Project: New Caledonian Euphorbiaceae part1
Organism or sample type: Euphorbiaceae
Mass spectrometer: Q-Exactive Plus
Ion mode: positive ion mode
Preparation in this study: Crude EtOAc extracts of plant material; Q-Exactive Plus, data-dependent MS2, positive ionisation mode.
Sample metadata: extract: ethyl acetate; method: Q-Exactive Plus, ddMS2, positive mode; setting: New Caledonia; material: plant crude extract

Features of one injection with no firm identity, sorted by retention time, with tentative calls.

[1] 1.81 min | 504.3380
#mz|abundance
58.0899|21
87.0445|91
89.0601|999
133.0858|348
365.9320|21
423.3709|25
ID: Small ions: 89.0601 C4H9O2+, 87.0445 C4H7O2+. Often a marker: 89.0601 (polyethylene glycol unit); isomers are possible.

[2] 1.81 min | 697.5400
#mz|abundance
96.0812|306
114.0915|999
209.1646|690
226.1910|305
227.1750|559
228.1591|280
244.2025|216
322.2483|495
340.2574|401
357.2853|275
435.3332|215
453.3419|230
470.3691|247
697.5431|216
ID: Best ion formula, uncertain: C36H70N7O6+. What was isolated is the M+1 isotope of that ion.

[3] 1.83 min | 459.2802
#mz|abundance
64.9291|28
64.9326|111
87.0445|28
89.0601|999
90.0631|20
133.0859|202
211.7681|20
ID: Small ions: 89.0601 C4H9O2+. Often a marker: 89.0601 (polyethylene glycol unit); isomers are possible.

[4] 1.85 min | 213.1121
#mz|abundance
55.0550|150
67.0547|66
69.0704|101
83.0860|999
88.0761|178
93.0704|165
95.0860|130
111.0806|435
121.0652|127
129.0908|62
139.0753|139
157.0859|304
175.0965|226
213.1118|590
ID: Small ions: 121.0652 C8H9O+, 111.0806 C7H11O+, 95.0860 C7H11+, 93.0704 C7H9+, 88.0761 C4H10NO+, 83.0860 C6H11+, 69.0704 C5H9+, 67.0547 C5H7+, 55.0550 C4H7+.

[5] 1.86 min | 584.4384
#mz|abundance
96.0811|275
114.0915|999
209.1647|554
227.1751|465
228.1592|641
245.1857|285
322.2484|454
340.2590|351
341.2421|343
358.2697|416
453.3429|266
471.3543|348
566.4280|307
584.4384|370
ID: Small ions: 114.0915 C6H12NO+, 96.0811 C6H10N+.

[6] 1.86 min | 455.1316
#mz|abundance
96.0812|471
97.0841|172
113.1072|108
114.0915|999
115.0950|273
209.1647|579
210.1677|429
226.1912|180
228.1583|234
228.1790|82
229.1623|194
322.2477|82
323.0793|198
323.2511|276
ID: Small ions: 114.0915 C6H12NO+, 113.1072 C6H13N2+, 96.0812 C6H10N+.

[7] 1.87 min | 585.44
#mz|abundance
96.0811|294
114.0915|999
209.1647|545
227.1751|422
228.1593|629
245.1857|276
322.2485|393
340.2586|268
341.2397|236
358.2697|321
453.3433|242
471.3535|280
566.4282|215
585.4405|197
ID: Tentatively NCCCCCC(=O)NCCCCCC(=O)NCCCCCC(=O)NCCCCCC(=O)NCCCCCC(=O)O (C30H57N5O6, [M+H]+). What was isolated is the M+1 isotope of that ion.

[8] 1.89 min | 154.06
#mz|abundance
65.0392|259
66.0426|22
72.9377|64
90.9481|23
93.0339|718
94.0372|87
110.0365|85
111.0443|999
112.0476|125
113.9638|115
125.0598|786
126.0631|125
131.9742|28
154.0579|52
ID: Small ions: 111.0443 C6H7O2+.

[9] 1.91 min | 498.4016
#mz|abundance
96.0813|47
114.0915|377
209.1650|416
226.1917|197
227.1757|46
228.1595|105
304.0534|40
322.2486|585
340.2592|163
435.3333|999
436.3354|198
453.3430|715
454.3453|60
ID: Small ions: 114.0915 C6H12NO+.

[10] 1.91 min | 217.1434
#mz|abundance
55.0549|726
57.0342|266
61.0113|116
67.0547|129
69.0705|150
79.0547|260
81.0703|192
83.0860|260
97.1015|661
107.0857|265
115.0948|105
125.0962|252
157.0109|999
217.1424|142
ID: Small ions: 125.0962 C8H13O+, 97.1015 C7H13+, 83.0860 C6H11+, 81.0703 C6H9+, 69.0705 C5H9+, 67.0547 C5H7+, 57.0342 C3H5O+, 55.0549 C4H7+.

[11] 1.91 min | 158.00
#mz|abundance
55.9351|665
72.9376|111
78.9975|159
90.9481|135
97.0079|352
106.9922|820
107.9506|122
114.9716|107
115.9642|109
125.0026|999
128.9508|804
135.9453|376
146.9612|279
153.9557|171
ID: Reads as inorganic or metal-containing ion.

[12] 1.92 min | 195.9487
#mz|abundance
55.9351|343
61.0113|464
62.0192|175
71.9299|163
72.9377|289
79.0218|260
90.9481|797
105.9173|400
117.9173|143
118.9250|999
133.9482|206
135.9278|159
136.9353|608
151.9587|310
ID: Reads as inorganic or metal-containing ion.

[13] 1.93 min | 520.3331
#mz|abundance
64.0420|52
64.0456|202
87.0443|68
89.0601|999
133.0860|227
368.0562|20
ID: Small ions: 89.0601 C4H9O2+, 87.0443 C4H7O2+. Often a marker: 89.0601 (polyethylene glycol unit); isomers are possible. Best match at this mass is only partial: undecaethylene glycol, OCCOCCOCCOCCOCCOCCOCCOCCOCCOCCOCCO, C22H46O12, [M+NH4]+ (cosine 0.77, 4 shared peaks).

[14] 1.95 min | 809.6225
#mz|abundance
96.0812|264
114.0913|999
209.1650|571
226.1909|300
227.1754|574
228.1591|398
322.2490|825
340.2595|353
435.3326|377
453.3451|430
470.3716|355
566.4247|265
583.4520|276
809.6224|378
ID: Small ions: 114.0913 C6H12NO+, 96.0812 C6H10N+.

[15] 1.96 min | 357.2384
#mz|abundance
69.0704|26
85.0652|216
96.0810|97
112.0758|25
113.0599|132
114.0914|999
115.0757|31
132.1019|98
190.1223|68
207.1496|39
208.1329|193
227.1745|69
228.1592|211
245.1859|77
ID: Small ions: 114.0914 C6H12NO+, 113.0599 C6H9O2+, 96.0810 C6H10N+, 85.0652 C5H9O+.

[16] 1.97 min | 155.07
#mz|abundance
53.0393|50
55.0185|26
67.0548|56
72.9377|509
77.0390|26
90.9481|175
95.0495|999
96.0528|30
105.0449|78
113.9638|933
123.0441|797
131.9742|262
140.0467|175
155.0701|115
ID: Small ions: 123.0441 C7H7O2+, 95.0495 C6H7O+, 67.0548 C5H7+, 53.0393 C4H5+.

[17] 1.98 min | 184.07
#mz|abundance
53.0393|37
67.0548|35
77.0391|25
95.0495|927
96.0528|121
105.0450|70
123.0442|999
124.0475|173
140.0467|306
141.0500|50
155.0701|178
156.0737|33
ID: Small ions: 105.0450 C6H5N2+.

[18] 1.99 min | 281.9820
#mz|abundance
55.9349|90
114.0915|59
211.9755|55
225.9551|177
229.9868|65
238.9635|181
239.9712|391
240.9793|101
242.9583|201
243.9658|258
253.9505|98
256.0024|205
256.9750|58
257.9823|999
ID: Reads as inorganic or metal-containing ion.

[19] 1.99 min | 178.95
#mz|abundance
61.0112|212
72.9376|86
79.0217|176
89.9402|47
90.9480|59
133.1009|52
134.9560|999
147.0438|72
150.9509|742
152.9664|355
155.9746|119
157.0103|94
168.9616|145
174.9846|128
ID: Reads as inorganic or metal-containing ion.

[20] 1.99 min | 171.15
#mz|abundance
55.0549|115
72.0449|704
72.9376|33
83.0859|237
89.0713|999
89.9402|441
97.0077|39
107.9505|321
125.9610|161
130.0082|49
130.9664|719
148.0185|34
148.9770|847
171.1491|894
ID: Small ions: 89.0713 C3H9N2O+, 83.0859 C6H11+, 72.0449 C3H6NO+, 55.0549 C4H7+.

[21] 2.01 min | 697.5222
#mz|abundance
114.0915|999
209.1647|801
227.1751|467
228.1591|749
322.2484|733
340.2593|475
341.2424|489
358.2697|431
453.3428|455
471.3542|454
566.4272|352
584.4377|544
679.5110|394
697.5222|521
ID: Small ions: 114.0915 C6H12NO+.

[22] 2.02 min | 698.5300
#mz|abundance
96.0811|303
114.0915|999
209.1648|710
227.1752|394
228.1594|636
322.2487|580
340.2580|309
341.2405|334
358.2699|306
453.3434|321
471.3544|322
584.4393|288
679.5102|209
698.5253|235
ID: Small ions: 114.0915 C6H12NO+, 96.0811 C6H10N+.

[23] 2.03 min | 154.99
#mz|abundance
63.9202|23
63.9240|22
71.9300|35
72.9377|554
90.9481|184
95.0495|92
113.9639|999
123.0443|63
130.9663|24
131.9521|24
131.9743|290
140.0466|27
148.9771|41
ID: Reads as inorganic or metal-containing ion.

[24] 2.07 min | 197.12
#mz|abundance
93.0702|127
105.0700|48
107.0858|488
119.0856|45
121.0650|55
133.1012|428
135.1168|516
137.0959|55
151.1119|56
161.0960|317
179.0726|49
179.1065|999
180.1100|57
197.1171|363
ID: Unknown.

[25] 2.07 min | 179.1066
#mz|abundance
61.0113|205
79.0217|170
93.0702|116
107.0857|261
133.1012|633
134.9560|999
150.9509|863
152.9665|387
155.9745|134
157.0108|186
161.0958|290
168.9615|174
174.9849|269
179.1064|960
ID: Small ions: 107.0857 C8H11+, 93.0702 C7H9+.

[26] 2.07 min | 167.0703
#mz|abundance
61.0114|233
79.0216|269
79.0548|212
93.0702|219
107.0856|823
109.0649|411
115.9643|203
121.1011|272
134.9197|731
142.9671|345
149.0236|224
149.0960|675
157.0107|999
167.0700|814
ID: Small ions: 109.0649 C7H9O+, 107.0856 C8H11+, 93.0702 C7H9+, 79.0548 C6H7+.

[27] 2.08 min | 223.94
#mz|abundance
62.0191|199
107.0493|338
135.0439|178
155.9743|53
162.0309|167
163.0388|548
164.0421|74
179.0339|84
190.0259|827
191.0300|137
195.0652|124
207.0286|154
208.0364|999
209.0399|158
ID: Reads as inorganic or metal-containing ion. This scan alone may not settle the call.

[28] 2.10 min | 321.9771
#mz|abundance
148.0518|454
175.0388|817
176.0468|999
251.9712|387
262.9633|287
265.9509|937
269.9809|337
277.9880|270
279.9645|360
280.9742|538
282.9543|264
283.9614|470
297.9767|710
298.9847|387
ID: Reads as inorganic or metal-containing ion.

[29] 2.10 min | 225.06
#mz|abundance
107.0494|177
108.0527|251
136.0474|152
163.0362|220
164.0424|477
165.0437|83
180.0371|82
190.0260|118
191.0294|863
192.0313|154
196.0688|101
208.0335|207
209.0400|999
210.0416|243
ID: Small ions: 107.0494 C7H7O+.
